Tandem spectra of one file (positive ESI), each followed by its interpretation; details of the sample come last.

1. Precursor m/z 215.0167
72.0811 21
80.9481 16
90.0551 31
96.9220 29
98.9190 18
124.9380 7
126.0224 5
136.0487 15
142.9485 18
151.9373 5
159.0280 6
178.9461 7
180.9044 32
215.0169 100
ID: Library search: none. No formula scored well. Retention 0.3 min.

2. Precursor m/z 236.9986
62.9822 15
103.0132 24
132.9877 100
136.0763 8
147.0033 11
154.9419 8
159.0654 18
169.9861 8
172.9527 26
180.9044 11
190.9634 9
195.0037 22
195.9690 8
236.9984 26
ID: Reads as inorganic or metal-containing ion. Retention 0.4 min.

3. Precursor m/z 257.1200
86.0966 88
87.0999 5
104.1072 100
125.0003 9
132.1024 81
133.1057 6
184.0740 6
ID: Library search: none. No formula scored well. Retention 0.4 min.

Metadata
Source: Mus musculus
MS platform: Q Exactive
Study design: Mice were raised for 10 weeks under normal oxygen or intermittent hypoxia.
Run details: material: pulmonary artery
Study: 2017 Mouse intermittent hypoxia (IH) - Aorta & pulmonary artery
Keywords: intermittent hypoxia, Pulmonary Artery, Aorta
